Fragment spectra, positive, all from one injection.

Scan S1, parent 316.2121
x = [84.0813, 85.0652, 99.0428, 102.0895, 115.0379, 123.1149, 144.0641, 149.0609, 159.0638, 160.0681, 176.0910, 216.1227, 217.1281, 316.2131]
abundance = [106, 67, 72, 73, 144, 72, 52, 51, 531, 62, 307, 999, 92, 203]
ion = ["C5H10N+", "C5H9O+", "C5H7O2+", "C5H12NO+", "C5H7O3+", "C9H15+ (C7H15NO5 lost)", "C6H10NO3+ (C10H20O2 lost)", "", "C7H11O4+ (C9H19NO lost)", "", "C7H14NO4+ (C9H16O lost)", "C10H18NO4+ (C6H12O lost)", "", "C16H30NO5+ (precursor)"]
Call: Tentatively COC(=O)CCC(=O)OCCN1C(C)(C)CC(O)CC1(C)C (C16H29NO5, [M+H]+). Confidence 0.65. Eluted at 1.6 min.
Structure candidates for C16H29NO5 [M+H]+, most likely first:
COC(=O)CCC(=O)OCCN1C(C)(C)CC(O)CC1(C)C 65%
C=C(CC(=O)OC)OOCCN1C(C)(C)CC(O)CC1(C)C 6%
COC(=O)CCC(=O)OCCN1C(C)(C)CCC(O)C1(C)C 3%
something else 26%

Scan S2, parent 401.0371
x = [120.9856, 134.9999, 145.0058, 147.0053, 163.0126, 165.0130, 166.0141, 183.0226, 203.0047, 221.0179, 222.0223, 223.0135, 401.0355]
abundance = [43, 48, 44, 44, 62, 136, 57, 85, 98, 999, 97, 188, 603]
ion = ["", "C8H4Cl+", "", "", "C4H9ClNaO3+", "", "", "", "", "C6H11ClNaO5+ (C6H9ClO4 lost)", "", "", "C12H20Cl2NaO9+ (precursor)"]
Call: Tentatively OCC1OC(OC2(CCl)OC(CCl)C(O)C2O)C(O)C(O)C1O or a related isomer (C12H20Cl2O9, [M+Na]+). Another ion of the same compound would help confirm this. Confidence 0.51. Eluted at 0.8 min.

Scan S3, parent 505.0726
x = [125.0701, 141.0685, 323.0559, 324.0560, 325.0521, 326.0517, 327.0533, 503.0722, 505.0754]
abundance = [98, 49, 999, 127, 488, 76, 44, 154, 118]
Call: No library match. Candidate ion formulas, none certain: C13H23N4O13P2+ 0.25. Eluted at 3.5 min.

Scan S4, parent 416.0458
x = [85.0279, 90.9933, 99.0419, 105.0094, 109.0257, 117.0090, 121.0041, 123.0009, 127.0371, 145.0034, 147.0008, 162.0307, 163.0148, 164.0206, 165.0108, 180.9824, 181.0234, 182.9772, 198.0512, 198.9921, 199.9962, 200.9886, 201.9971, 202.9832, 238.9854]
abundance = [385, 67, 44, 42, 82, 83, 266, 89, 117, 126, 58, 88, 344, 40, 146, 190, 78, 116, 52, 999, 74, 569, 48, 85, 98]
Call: Tentative composition C12H23Cl3NO8+. The selected precursor is its M+2 isotope peak. Confidence 0.53. Eluted at 2.6 min.

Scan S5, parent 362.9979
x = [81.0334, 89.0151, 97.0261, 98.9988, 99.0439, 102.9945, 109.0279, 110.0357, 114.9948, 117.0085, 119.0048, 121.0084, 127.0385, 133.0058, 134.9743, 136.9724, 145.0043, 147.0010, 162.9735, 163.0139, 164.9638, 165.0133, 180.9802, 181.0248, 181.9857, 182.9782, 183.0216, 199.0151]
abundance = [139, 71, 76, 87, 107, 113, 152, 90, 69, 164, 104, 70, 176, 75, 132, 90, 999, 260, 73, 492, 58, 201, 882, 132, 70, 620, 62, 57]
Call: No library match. Candidate ion formulas, none certain: C12H9N2NaO8P+ 0.17. Eluted at 2.8 min.

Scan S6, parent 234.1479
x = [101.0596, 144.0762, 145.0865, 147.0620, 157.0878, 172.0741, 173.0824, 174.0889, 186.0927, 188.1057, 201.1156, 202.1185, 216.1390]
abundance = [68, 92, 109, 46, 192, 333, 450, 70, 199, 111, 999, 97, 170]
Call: Composition C14H20NO2+; not identified further. Another ion of the same compound would help confirm this. Eluted at 3.9 min.

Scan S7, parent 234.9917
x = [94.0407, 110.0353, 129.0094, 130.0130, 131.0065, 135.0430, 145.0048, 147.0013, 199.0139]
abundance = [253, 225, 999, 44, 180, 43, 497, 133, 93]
ion = ["", "", "C6H6ClO+ (C3H3ClO2 lost)", "", "", "C8H7O2+ (CH2Cl2O lost)", "C6H6ClO2+ (C3H3ClO lost)", "", "C9H8ClO3+ (HCl lost)"]
Call: Likely formula C9H8Cl2O3 ([M+H]+, ion C9H9Cl2O3+). Confidence 0.78. Eluted at 2.6 min.

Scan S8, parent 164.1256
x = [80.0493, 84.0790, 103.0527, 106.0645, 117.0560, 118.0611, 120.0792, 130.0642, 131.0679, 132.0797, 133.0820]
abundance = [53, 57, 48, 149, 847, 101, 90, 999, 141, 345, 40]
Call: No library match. No confident formula. Eluted at 0.3 min.

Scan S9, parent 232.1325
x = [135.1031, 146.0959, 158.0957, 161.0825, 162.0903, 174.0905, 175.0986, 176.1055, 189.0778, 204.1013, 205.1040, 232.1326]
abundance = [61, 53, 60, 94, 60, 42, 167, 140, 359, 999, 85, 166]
ion = ["", "C10H12N+ (C4H6O2 lost)", "C11H12N+ (C3H6O2 lost)", "", "C10H12NO+ (C4H6O lost)", "C11H12NO+ (C3H6O lost)", "", "C11H14NO+ (C3H4O lost)", "", "C12H14NO2+ (C2H4 lost)", "", "C14H18NO2+ (precursor)"]
Call: Composition C14H18NO2+; not identified further. A better scan would help confirm this. Confidence 0.97. Eluted at 5.2 min.
Structure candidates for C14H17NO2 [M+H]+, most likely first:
6-ethoxy-2,2,4-trimethylquinolin-8-one, CCOC1=CC(=O)C2=NC(C)(C)C=C(C)C2=C1 15%
something else 85%

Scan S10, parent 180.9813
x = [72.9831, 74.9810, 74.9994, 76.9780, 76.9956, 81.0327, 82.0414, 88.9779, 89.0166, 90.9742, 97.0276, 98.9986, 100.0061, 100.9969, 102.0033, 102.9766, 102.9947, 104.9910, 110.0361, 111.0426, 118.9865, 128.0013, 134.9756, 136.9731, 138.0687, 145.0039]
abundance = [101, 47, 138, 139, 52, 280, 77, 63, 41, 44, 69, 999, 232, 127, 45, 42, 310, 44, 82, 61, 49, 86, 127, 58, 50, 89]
ion = ["C3H2Cl+ (C3H5ClO2 lost)", "", "C3H4Cl+ (C3H3ClO2 lost)", "C2H2ClO+ (C4H5ClO lost)", "", "C5H5O+ (CH2Cl2O lost)", "", "C3H2ClO+ (C3H5ClO lost)", "", "", "C5H5O2+ (CH2Cl2 lost)", "C5H4Cl+ (CH3ClO2 lost)", "", "", "", "", "C4H4ClO+ (C2H3ClO lost)", "", "", "C6H7O2+ (Cl2 lost)", "", "", "C5H5Cl2+ (CH2O2 lost)", "", "", "C6H6ClO2+ (HCl lost)"]
Call: Tentative composition C6H7Cl2O2+. Confidence 0.87. Eluted at 2.6 min.

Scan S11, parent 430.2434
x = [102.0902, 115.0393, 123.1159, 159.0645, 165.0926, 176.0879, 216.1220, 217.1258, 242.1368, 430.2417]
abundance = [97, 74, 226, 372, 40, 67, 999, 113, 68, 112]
ion = ["C5H12NO+", "C5H7O3+ (piece *C(=O)CCC(=O)OC)", "C9H15+", "C7H11O4+ (piece *CCOC(=O)CCC(=O)OC)", "", "", "C10H18NO4+", "", "C12H20NO4+ (C9H16O4 lost)", "C21H36NO8+ (precursor)"]
Call: [M+H]+ of C21H35NO8, probably COC(=O)CCC(=O)OCCN1C(C)(C)CC(OC(=O)CCC(=O)OC)CC1(C)C. Likely class: Carboxylic acids and derivatives. Confidence 0.78. Eluted at 3.9 min.
Structure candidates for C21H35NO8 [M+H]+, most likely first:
COC(=O)CCC(=O)OCCN1C(C)(C)CC(OC(=O)CCC(=O)OC)CC1(C)C 78%
something else 22%

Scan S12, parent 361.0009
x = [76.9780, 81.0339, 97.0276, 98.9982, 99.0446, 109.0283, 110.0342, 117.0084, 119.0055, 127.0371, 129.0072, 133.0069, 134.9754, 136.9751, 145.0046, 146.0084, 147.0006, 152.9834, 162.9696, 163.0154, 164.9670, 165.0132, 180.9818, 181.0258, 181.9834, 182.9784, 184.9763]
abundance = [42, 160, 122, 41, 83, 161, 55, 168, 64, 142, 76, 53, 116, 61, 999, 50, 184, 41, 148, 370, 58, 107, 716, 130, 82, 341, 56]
ion = ["C2H2ClO+", "C5H5O+", "C5H5O2+", "C5H4Cl+", "C5H7O2+", "C6H5O2+", "", "C5H6ClO+", "", "C6H7O3+", "", "", "C5H5Cl2+", "", "C6H6ClO2+", "", "", "", "C6H5Cl2O+ (C6H11ClO5 lost)", "C6H8ClO3+ (C6H8Cl2O3 lost)", "", "", "", "C6H10ClO4+ (C6H6Cl2O2 lost)", "", "", "C5H7Cl2O3+ (C7H9ClO3 lost)"]
Call: Likely formula C12H15Cl3O6 ([M+H]+, ion C12H16Cl3O6+). Confidence 0.70. Eluted at 2.8 min.
Structure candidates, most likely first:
Sucralose, OCC1OC(OC2(CCl)OC(CCl)C(O)C2O)C(O)C(O)C1Cl as [M+H-2H2O]+ 12%
OC1C(OC2(CCl)OC(CCl)C3OC32)OC2COC1C2Cl as [M+H]+ 10%
OCC1OC(OC2(CCl)OC(CCl)C3OC32)C(O)C(O)C1Cl as [M+H-H2O]+ 6%
something else 72%

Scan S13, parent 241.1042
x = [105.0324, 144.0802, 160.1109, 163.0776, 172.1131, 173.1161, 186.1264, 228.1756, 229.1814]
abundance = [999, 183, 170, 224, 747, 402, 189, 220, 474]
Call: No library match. No confident formula. Fragments with one fitting formula: 144.0802 C10H10N+. Eluted at 5.0 min.

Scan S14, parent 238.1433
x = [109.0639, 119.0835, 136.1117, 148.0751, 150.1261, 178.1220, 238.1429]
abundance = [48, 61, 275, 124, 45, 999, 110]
ion = ["C7H9O+ (C6H11NO2 lost)", "", "C9H14N+ (C4H6O3 lost)", "C9H10NO+ (C4H10O2 lost)", "C10H16N+ (C3H4O3 lost)", "C11H16NO+ (C2H4O2 lost)", "C13H20NO3+ (precursor)"]
Call: Likely formula C13H19NO3 ([M+H]+, ion C13H20NO3+). Confidence 0.86. Eluted at 5.4 min.

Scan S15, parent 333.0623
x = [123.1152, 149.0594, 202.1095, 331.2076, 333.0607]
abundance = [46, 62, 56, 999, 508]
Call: Composition C12H14N4NaO4S+; not identified further. Another ion of the same compound would help confirm this. Much of the strong signal is not assigned to this ion. Eluted at 4.3 min.

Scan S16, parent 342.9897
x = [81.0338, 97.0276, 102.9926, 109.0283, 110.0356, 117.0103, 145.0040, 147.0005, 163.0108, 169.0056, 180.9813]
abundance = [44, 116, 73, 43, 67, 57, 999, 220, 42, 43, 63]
ion = ["C5H5O+", "C5H5O2+", "", "C6H5O2+", "", "C5H6ClO+", "C6H6ClO2+ (C6H8Cl2O3 lost)", "", "", "", "C6H7Cl2O2+ (C6H7ClO3 lost)"]
Call: Tentative composition C12H14Cl3O5+. Another ion of the same compound would help confirm this. Confidence 0.61. Eluted at 2.6 min.

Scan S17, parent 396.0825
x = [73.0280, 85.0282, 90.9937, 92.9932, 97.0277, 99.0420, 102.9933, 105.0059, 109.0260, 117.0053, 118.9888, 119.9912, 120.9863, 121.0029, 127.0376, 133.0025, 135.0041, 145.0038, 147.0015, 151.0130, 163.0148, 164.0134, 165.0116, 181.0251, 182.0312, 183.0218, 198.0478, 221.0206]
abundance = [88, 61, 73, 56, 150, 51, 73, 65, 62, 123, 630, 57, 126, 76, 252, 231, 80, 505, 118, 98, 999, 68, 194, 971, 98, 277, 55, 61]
ion = ["C3H5O2+", "C4H5O2+", "C3H4ClO+", "", "C5H5O2+", "", "C4H4ClO+", "", "", "", "C4H4ClO2+", "", "", "", "C6H7O3+", "", "", "C6H6ClO2+", "", "", "C6H8ClO3+", "", "", "C6H10ClO4+", "", "", "", ""]
Call: Likely formula C12H20Cl2O9 ([M+NH4]+, ion C12H24Cl2NO9+). Confidence 0.88. Eluted at 0.7 min.
Structure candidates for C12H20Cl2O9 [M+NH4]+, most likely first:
OCC1OC(CCl)(OC2OC(CO)C(Cl)C(O)C2O)C(O)C1O 17%
OCC1OC(OC2(CO)OC(CCl)C(O)C2O)C(O)C(O)C1Cl 12%
OCC1OC(OC2(CCl)OC(CO)C(O)C2O)C(Cl)C(O)C1O 9%
OCC1OC(CCl)(OC2OC(CCl)C(O)C(O)C2O)C(O)C1O 8%
OCC1OC(OC2(CCl)OC(CO)C(O)C2O)C(O)C(Cl)C1O (in silico) 3%
something else 51%

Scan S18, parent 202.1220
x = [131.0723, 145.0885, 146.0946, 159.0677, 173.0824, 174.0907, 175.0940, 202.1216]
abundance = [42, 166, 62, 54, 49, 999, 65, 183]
ion = ["", "", "", "", "", "C11H12NO+ (C2H4 lost)", "", "C13H16NO+ (precursor)"]
Call: Tentatively 6-ethoxy-2,4-dimethylquinoline, CCOc1ccc2nc(C)cc(C)c2c1 (C13H15NO, [M+H]+). Likely class: Quinolines and derivatives. Confidence 0.53. Eluted at 3.7 min.
Structure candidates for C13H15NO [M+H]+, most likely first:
6-ethoxy-2,4-dimethylquinoline, CCOc1ccc2nc(C)cc(C)c2c1 53%
something else 47%

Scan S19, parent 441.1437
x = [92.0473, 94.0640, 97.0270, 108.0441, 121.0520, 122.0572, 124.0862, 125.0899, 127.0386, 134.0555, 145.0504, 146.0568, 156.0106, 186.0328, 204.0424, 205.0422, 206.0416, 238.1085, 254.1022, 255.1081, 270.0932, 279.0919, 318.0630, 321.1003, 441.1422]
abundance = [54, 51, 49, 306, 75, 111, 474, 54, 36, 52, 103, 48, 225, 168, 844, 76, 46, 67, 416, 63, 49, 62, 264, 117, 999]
ion = ["", "C6H8N+", "C5H5O2+", "C6H6NO+", "", "", "C6H10N3+ (piece *Nc1nc(C)cc(C)n1)", "", "C6H7O3+", "C3H8N3O3+", "C7H5N4+", "", "C6H6NO2S+", "", "", "C10H9N2OS+", "", "C9H20NO4S+", "C12H16NO5+ (piece *c1ccc(NC2OC(CO)C(O)C(O)C2O)cc1)", "", "C16H16NOS+ (C2H9N3O6 lost)", "", "C12H16NO7S+ (piece *S(=O)(=O)c1ccc(NC2OC(CO)C(O)C(O)C2O)cc1)", "", "C18H25N4O7S+ (precursor)"]
Call: [M+H]+ of C18H24N4O7S, probably Cc1cc(C)nc(NS(=O)(=O)c2ccc(NC3OC(CO)C(O)C(O)C3O)cc2)n1. Confidence 0.76. Eluted at 1.1 min.
Structure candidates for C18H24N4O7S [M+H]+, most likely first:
Cc1cc(C)nc(NS(=O)(=O)c2ccc(NC3OC(CO)C(O)C(O)C3O)cc2)n1 76%
something else 24%

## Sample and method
Source given for the study: food metagenome
MS platform: maXis
Preparation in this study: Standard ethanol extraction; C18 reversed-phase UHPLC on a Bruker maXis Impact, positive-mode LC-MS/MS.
Sample: material: zero calorie sweetener; method: C18 RP-UHPLC, positive mode, maXis Impact; extract: ethanol
Dataset: GFOP - Food - Plate10 complex condiments
Repository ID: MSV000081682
